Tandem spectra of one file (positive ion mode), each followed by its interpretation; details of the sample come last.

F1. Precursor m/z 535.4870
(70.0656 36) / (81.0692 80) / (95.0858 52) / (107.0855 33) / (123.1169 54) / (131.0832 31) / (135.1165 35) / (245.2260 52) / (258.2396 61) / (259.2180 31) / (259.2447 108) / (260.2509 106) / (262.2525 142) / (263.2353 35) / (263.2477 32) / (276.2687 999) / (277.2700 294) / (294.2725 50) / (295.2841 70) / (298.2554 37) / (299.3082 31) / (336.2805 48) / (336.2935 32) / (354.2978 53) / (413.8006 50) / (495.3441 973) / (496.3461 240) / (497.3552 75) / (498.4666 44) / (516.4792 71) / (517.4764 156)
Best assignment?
Mass differences fit H2O to 517.4764. By mass alone: 123.1169 C9H15+, 95.0858 C7H11+. Formula: undetermined. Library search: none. RT 515 s.

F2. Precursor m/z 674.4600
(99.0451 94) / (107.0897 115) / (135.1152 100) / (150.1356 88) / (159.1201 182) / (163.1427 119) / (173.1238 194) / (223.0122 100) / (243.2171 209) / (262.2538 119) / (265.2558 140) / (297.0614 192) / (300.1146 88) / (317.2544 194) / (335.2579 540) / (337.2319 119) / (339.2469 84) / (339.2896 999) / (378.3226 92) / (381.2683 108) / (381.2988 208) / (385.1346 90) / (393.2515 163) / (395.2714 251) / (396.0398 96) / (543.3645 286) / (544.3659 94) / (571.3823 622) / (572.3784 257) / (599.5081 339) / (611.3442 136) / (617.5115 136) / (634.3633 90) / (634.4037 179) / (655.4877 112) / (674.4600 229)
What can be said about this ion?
Formula: undetermined. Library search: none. RT 514 s.

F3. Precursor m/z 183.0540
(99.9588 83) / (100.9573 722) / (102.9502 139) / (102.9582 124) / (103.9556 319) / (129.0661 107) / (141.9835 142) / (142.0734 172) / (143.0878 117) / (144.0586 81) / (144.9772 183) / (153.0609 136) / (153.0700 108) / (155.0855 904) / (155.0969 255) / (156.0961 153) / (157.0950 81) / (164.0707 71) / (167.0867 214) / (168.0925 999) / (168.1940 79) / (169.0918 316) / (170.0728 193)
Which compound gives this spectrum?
Formula: undetermined. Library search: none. RT 510 s.

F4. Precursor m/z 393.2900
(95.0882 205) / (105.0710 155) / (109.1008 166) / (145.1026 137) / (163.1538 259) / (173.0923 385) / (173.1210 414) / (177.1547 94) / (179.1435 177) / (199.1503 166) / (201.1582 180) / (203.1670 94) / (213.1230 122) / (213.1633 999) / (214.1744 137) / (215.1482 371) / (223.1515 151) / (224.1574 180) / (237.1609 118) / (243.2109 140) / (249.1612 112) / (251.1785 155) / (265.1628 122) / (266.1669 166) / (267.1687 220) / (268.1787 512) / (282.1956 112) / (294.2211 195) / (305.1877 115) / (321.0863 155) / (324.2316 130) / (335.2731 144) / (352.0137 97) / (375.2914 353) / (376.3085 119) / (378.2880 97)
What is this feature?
By mass alone: 173.0923 C7H13N2O3+, 109.1008 C8H13+. Formula: undetermined. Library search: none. RT 512 s.

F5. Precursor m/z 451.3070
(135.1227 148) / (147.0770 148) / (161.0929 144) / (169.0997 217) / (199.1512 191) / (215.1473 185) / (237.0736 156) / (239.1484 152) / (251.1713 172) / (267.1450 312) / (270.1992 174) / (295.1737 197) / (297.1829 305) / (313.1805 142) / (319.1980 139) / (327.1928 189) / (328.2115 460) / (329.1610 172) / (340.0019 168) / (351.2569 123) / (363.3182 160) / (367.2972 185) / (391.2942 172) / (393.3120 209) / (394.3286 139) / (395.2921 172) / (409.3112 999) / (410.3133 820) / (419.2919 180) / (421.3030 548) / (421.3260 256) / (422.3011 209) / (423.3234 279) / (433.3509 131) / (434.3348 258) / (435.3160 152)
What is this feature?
By mass alone: 161.0929 C6H13N2O3+, 147.0770 C5H11N2O3+. Formula: undetermined. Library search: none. RT 512 s.

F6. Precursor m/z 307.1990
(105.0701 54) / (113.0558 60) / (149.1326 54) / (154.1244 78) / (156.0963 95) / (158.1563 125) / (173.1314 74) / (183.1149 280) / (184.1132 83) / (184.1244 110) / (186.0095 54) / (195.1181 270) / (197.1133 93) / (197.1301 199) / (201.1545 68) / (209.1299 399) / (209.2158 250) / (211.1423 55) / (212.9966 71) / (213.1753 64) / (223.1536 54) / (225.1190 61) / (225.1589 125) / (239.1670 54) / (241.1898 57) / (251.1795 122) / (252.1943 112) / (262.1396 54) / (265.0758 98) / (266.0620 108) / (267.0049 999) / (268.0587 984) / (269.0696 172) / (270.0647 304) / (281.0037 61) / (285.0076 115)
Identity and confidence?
By mass alone: 149.1326 C11H17+, 105.0701 C8H9+. Formula: undetermined. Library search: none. RT 511 s.

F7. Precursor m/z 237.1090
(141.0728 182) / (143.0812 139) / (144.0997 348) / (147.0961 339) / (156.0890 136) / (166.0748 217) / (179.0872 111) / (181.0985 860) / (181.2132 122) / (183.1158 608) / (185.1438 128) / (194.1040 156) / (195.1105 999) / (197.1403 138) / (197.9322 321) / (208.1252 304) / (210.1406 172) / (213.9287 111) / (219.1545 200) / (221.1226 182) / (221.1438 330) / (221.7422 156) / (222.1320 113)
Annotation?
Mass differences fit HNCO to 194.1040. By mass alone: 143.0812 C6H11N2O2+. Formula: undetermined. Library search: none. RT 510 s.

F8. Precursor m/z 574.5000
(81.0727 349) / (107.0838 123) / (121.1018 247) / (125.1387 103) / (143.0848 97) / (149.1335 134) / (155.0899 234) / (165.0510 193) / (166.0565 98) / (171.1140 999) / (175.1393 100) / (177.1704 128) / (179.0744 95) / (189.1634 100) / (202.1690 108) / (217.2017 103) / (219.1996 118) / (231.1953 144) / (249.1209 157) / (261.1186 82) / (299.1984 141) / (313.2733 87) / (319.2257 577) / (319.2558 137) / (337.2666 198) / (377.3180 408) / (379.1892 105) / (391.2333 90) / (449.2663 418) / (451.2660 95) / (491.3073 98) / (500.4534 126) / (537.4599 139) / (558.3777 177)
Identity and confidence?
Tentative composition C40H64NO+. This scan alone may not settle the call. RT 516 s.

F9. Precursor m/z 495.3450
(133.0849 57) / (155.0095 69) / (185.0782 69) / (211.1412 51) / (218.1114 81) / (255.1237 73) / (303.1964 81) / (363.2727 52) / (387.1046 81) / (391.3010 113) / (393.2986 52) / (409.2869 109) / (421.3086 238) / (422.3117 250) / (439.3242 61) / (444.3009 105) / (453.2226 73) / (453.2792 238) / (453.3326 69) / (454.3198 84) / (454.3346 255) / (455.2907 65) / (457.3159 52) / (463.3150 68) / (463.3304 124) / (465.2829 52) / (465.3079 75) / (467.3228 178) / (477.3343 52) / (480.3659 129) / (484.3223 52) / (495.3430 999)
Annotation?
Tentative composition C30H48NaO4+. RT 510 s.

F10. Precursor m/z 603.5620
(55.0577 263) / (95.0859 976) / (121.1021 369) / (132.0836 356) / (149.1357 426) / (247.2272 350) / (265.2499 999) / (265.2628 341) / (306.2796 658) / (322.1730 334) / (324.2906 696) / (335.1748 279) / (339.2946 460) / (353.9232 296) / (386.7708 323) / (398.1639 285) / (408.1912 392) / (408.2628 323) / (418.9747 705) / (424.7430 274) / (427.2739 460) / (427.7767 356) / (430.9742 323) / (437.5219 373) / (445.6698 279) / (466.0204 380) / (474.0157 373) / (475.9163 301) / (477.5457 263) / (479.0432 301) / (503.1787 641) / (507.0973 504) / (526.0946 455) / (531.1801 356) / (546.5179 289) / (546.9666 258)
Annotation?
By mass alone: 121.1021 C9H13+, 95.0859 C7H11+. Formula: undetermined. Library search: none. RT 519 s.

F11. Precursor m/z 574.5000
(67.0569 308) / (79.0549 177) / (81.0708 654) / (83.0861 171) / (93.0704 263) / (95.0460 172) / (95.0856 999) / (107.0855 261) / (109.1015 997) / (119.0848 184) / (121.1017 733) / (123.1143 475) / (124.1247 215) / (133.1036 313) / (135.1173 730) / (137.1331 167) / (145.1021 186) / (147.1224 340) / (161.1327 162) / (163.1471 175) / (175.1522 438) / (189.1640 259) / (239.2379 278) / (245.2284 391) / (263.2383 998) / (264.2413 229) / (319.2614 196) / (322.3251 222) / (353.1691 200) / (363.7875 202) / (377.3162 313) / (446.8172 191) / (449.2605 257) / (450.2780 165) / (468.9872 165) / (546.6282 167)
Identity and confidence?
Tentative composition C40H64NO+. Estimated probability 0.81. RT 517 s.
Peaks:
- 79.0549: C6H7+
- 81.0708: C6H9+
- 83.0861: C6H11+
- 93.0704: C7H9+
- 95.0856: C7H11+
- 107.0855: C8H11+
- 109.1015: C8H13+
- 119.0848: C9H11+
- 121.1017: C9H13+
- 135.1173: C10H15+
- 137.1331: C10H17+
- 145.1021: C11H13+
- 161.1327: C12H17+
- 189.1640: C14H21+
- 239.2379: C16H31O+
- 263.2383: C18H31O+

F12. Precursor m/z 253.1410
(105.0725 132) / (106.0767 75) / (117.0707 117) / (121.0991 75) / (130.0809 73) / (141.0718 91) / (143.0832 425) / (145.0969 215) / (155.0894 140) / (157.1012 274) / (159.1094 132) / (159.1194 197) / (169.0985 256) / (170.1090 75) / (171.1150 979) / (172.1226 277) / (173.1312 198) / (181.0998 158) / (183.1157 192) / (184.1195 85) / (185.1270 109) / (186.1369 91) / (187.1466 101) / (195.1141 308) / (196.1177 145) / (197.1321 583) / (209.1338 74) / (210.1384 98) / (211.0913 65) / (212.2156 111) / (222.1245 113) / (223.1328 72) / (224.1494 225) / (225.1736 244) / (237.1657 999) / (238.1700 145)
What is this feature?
By mass alone: 145.0969 C6H13N2O2+. Formula: undetermined. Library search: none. RT 510 s.

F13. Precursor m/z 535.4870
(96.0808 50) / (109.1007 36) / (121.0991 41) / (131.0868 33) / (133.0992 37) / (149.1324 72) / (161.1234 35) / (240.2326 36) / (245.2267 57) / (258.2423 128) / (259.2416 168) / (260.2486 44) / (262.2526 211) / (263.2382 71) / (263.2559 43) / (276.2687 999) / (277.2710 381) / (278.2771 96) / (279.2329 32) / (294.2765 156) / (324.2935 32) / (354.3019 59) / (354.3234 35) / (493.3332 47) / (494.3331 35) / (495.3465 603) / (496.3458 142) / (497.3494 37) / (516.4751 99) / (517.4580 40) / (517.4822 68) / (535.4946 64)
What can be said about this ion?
By mass alone: 149.1324 C11H17+, 96.0808 C6H10N+. Formula: undetermined. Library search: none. RT 516 s.

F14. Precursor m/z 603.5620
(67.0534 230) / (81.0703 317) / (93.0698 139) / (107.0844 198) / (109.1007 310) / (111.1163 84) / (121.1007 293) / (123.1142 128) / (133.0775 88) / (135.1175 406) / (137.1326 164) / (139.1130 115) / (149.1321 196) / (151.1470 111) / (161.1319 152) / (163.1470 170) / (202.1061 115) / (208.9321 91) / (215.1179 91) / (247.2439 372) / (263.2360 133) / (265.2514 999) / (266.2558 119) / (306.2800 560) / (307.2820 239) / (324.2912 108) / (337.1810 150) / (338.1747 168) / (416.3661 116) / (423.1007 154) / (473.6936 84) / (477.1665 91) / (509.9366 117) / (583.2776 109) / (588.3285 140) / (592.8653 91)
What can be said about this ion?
Tentative composition C42H71N2+. RT 517 s.

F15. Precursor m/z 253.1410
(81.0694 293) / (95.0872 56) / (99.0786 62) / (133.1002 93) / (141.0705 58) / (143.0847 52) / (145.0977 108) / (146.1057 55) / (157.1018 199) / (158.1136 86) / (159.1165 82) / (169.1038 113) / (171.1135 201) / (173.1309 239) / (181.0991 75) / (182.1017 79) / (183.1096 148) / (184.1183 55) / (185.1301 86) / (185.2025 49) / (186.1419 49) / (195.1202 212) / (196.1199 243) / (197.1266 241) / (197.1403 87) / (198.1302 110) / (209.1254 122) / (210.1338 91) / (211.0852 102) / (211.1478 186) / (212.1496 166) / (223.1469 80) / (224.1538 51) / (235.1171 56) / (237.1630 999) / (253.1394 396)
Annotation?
By mass alone: 145.0977 C6H13N2O2+, 81.0694 C6H9+. Formula: undetermined. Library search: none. RT 511 s.

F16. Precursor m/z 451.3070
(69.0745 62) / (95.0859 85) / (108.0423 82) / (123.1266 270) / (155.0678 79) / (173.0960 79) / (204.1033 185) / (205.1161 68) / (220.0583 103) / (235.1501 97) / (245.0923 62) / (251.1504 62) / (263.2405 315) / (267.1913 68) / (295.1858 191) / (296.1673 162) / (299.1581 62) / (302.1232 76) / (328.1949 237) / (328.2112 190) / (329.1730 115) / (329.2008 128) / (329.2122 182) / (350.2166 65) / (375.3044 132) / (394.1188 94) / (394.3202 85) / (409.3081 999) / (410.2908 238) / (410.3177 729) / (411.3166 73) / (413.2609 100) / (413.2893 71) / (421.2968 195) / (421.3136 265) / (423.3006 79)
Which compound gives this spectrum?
Mass differences fit CH2O to 421.2968. By mass alone: 95.0859 C7H11+. Formula: undetermined. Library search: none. RT 511 s.

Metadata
Organism or sample type: Lecanicillium psalliotae
Mass spectrometer: Xevo TQ MS
Strain: H35
Medium: brown rice
Data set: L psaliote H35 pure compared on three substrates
